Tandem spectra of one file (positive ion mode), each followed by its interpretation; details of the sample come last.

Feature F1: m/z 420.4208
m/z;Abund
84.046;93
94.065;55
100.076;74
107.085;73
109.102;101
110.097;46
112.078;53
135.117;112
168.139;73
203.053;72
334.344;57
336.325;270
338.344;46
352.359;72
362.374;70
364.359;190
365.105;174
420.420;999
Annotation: Neutral losses: C4H8 to 364.359, C5H8 to 352.359. Low-mass fragments fit 110.097 C7H12N+, 109.102 C8H13+, 94.065 C6H8N+. Retention time: 617 s.

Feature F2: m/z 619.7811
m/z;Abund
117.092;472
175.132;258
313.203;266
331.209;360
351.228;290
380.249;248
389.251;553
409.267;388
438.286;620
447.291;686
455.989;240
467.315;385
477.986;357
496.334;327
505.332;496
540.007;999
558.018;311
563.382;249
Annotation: Unknown. Retention time: 651 s.

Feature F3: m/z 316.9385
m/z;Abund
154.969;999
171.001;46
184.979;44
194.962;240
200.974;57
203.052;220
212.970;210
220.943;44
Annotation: Likely inorganic or metal-containing ion. Retention time: 647 s.

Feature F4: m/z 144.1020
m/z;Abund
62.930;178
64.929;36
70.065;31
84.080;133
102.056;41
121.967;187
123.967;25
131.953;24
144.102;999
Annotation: Neutral losses: C3H6 to 102.056, C2H4O2 to 84.080. Low-mass fragments fit 102.056 C4H8NO2+, 84.080 C5H10N+, 70.065 C4H8N+. Retention time: 605 s.

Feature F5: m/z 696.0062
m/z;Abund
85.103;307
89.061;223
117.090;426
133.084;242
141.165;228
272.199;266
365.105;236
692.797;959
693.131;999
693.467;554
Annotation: Low-mass fragments fit 141.165 C10H21+, 89.061 C4H9O2+. Retention time: 621 s.

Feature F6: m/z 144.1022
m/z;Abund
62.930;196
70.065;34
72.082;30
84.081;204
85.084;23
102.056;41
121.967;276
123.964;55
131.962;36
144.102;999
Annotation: Likely inorganic or metal-containing ion. A better scan would help confirm this. Retention time: 638 s.

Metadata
Source given for the study: food metagenome
MS platform: maXis
Preparation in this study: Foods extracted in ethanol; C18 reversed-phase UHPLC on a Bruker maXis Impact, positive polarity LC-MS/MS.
Sample metadata: dose: 1x dilution; material: food; method: C18 RP-UHPLC, positive mode, maXis Impact; extract: ethanol
Data set: FOOD Project - Plate 1
Tags: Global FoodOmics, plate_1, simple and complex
